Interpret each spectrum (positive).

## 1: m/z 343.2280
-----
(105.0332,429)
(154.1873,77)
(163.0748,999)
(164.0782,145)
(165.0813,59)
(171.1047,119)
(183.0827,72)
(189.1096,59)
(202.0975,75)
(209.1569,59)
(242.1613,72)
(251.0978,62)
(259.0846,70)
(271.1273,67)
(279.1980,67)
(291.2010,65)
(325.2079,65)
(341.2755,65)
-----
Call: Tentative composition C22H31O3+. Estimated probability 0.60. RT 312 s.
Peak assignments: m/z 163.0748 C10H11O2+; m/z 105.0332 C7H5O+

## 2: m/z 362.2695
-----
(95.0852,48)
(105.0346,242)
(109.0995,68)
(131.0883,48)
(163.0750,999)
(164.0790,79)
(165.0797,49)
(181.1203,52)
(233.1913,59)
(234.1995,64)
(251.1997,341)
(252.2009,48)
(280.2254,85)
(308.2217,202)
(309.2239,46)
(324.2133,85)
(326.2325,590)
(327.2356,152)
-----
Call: Tentative composition C22H36NO3+. Estimated probability 0.66. RT 187 s.
Peak assignments: m/z 308.2217 C18H30NO3+ loss of C4H6; m/z 280.2254 C17H30NO2+ loss of C5H6O; m/z 251.1997 C16H27O2+; m/z 233.1913 C16H25O+; m/z 181.1203 C11H17O2+; m/z 163.0750 C10H11O2+; m/z 109.0995 C8H13+; m/z 105.0346 C7H5O+; m/z 95.0852 C7H11+

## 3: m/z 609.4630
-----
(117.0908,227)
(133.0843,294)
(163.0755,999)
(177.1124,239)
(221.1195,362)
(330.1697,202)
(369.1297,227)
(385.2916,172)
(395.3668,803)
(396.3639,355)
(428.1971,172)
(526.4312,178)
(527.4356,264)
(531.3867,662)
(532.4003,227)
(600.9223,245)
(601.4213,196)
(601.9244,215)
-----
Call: Tentative composition C34H66NaO7+. Another ion of the same compound would help confirm this. RT 423 s.

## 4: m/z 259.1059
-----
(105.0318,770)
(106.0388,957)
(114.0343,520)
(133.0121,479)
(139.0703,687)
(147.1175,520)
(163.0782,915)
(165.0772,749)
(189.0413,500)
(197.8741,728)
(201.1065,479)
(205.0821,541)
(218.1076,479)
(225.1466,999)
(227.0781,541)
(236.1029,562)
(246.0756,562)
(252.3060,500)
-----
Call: Tentative composition C12H16N2NaO3+. Another ion of the same compound would help confirm this. RT 253 s.

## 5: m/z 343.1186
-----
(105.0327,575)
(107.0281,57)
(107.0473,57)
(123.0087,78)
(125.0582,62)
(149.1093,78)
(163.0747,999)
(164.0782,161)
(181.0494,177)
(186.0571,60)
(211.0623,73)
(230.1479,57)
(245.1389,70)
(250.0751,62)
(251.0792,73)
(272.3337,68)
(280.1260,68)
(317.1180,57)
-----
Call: Tentative composition C19H19O6+. Estimated probability 0.50. RT 148 s.
Peak assignments: m/z 181.0494 C9H9O4+; m/z 163.0747 C10H11O2+; m/z 125.0582 C7H9O2+; m/z 107.0473 C7H7O+; m/z 105.0327 C7H5O+

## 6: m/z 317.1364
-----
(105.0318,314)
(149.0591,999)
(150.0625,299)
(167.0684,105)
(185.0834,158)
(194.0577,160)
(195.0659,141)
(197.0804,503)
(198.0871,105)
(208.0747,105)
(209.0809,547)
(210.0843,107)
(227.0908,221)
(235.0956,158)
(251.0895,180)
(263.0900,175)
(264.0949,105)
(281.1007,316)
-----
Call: C18H21O5+; most likely C18H20O5 as [M+H]+. No structure assigned. Estimated probability 0.85. RT 135 s.
Peak assignments: m/z 263.0900 C14H15O5+ loss of C4H6; m/z 251.0895 C13H15O5+ loss of C5H6; m/z 235.0956 C13H15O4+ loss of C5H6O; m/z 227.0908 C11H15O5+ loss of C7H6; m/z 209.0809 C11H13O4+; m/z 197.0804 C10H13O4+; m/z 195.0659 C10H11O4+; m/z 167.0684 C9H11O3+; m/z 149.0591 C9H9O2+; m/z 105.0318 C7H5O+

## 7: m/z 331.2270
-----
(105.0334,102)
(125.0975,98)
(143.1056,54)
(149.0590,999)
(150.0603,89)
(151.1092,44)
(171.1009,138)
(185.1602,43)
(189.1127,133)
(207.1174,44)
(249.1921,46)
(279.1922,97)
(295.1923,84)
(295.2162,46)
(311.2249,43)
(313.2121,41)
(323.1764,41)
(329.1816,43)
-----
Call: Tentative composition C21H31O3+. Estimated probability 0.60. RT 281 s.
Peak assignments: m/z 313.2121 C21H29O2+ loss of H2O; m/z 279.1922 C17H27O3+ loss of C4H4; m/z 171.1009 C9H15O3+; m/z 151.1092 C10H15O+; m/z 149.0590 C9H9O2+; m/z 143.1056 C8H15O2+; m/z 105.0334 C7H5O+

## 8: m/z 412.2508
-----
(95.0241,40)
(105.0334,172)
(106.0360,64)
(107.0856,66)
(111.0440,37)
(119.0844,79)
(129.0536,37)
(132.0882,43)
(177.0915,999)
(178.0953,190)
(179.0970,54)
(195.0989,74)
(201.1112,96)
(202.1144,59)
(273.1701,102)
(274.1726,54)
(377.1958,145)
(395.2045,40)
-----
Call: Tentative composition C25H34NO4+. Estimated probability 0.53. RT 315 s.
Peak assignments: m/z 201.1112 C10H17O4+; m/z 195.0989 C11H15O3+; m/z 177.0915 C11H13O2+; m/z 119.0844 C9H11+; m/z 107.0856 C8H11+; m/z 105.0334 C7H5O+

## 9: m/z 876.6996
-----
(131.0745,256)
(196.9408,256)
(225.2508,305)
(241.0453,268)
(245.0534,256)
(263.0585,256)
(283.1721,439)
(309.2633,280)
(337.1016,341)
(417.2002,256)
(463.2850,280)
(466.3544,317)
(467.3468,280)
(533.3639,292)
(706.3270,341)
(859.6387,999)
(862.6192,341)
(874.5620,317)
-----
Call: Tentative composition C56H94NO6+. This scan alone may not settle the call. RT 468 s.

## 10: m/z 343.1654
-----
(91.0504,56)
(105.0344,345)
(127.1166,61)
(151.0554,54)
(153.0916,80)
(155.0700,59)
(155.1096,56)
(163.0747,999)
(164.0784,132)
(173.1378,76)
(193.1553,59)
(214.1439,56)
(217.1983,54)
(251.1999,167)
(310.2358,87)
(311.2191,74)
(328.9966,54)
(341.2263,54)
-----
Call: Tentative composition C19H23N2O4+. Estimated probability 0.60. RT 227 s.
Peak assignments: m/z 163.0747 C10H11O2+; m/z 155.0700 C8H11O3+; m/z 153.0916 C9H13O2+; m/z 105.0344 C7H5O+; m/z 91.0504 C2H7N2O2+

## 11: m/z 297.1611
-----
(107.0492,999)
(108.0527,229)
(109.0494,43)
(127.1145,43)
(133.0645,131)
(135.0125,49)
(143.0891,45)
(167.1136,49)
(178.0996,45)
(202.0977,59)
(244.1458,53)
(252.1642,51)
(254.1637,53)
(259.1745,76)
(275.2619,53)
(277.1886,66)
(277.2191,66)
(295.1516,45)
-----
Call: Tentative composition C18H21N2O2+. Estimated probability 0.56. RT 261 s.
Peak assignments: m/z 133.0645 C9H9O+; m/z 107.0492 C7H7O+

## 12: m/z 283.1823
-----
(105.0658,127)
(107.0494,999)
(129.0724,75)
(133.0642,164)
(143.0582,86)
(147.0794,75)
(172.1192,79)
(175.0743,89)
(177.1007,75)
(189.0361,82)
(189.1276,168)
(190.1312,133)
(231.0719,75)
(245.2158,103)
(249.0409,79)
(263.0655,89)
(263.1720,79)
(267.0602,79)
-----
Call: Tentative composition C18H23N2O+. This scan alone may not settle the call. Estimated probability 0.77. RT 212 s.
Peak assignments: m/z 189.1276 C13H17O+ loss of C5H6N2; m/z 177.1007 C10H13N2O+; m/z 147.0794 C10H11O+; m/z 143.0582 C9H7N2+; m/z 133.0642 C9H9O+; m/z 107.0494 C7H7O+

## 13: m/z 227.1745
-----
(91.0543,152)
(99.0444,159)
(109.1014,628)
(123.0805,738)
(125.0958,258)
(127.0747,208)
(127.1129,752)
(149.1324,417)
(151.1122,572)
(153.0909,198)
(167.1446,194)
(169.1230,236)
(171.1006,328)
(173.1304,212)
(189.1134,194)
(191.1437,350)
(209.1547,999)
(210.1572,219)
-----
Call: Tentative composition C12H23N2O2+. This scan alone may not settle the call. Estimated probability 0.80. RT 176 s.
Peak assignments: m/z 169.1230 C10H17O2+ loss of C2H6N2; m/z 153.0909 C9H13O2+ loss of C3H10N2; m/z 151.1122 C10H15O+ loss of C2H8N2O; m/z 149.1324 C11H17+ loss of CH6N2O2; m/z 127.1129 C8H15O+; m/z 127.0747 C7H11O2+; m/z 125.0958 C8H13O+; m/z 123.0805 C8H11O+; m/z 109.1014 C8H13+; m/z 99.0444 C5H7O2+; m/z 91.0543 C7H7+

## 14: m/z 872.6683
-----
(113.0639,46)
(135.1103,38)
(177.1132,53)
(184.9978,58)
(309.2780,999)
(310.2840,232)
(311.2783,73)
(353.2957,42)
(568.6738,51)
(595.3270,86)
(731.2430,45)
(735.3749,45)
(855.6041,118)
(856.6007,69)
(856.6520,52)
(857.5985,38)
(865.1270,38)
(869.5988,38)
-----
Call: Tentative composition C49H95NO9P+. Another ion of the same compound would help confirm this. Estimated probability 0.58. RT 456 s.
Peak assignments: m/z 309.2780 C20H37O2+; m/z 184.9978 C7H6O4P+

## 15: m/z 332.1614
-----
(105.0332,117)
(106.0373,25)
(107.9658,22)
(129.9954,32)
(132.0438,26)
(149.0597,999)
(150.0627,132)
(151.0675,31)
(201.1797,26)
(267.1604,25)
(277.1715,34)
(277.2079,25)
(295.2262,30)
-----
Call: C16H27ClNO4+; most likely C16H23ClO4 as [M+NH4]+. No structure assigned. This scan alone may not settle the call. Estimated probability 0.82. RT 587 s.
Peak assignments: m/z 149.0597 C9H9O2+; m/z 105.0332 C7H5O+
Chance of each structure for C16H23ClO4 [M+NH4]+: O=C(OCCOCCOCCCCCCl)c1ccccc1 (in silico): 0.17; none of these: 0.83

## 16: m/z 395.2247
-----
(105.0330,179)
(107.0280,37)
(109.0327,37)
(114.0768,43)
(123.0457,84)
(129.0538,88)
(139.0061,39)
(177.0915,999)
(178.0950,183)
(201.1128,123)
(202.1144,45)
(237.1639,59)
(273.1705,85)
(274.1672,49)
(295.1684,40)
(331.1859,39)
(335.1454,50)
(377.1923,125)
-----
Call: Tentative composition C25H31O4+. This scan alone may not settle the call. Estimated probability 0.67. RT 314 s.
Peak assignments: m/z 295.1684 C20H23O2+; m/z 237.1639 C18H21+; m/z 201.1128 C10H17O4+; m/z 177.0915 C11H13O2+; m/z 129.0538 C6H9O3+; m/z 105.0330 C7H5O+

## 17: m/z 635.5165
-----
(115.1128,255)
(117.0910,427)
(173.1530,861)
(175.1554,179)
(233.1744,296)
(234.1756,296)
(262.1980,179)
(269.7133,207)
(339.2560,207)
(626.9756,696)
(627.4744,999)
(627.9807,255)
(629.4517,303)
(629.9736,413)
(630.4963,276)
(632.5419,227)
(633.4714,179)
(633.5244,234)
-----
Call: Tentative composition C39H71O6+. This scan alone may not settle the call. RT 544 s.

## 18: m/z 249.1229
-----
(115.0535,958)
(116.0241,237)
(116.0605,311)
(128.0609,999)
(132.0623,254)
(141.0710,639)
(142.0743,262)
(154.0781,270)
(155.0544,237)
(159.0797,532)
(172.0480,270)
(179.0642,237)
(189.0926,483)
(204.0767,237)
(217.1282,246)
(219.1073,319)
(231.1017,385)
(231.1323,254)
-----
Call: Tentative composition C13H17N2O3+. Another ion of the same compound would help confirm this. RT 159 s.

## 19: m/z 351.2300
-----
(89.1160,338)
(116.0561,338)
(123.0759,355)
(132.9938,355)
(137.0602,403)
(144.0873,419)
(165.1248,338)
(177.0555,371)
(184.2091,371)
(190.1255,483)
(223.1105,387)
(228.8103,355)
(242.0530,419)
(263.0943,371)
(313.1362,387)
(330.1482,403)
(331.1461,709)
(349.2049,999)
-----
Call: Tentative composition C22H32NaO2+. Another ion of the same compound would help confirm this. RT 222 s.

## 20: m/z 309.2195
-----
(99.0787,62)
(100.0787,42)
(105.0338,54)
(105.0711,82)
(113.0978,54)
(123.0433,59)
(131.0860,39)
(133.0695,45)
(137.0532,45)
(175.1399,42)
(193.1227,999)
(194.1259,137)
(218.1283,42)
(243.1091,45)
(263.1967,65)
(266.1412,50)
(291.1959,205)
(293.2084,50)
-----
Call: Tentative composition C17H29N2O3+. This scan alone may not settle the call. Estimated probability 0.67. RT 344 s.
Peak assignments: m/z 193.1227 C12H17O2+; m/z 123.0433 C7H7O2+; m/z 105.0711 C8H9+; m/z 105.0338 C7H5O+; m/z 99.0787 C6H11O+

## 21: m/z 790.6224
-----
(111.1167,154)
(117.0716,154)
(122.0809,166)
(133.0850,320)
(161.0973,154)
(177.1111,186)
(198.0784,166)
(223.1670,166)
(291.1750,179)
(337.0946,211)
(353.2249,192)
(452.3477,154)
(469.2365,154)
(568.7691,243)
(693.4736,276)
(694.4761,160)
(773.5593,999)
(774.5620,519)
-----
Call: Tentative composition C44H89NO8P+. This scan alone may not settle the call. RT 396 s.

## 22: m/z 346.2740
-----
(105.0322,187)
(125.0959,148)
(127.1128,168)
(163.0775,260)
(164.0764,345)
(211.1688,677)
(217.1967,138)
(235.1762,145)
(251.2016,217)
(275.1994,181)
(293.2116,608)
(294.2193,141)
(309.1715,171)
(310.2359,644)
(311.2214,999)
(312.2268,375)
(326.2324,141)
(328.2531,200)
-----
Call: Tentative composition C22H36NO2+. This scan alone may not settle the call. RT 226 s.

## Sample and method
Sample origin: Homo sapiens
MS platform: maXis
Preparation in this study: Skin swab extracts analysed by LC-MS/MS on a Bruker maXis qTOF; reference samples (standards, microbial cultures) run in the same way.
Sample metadata: material: skin swab
Study: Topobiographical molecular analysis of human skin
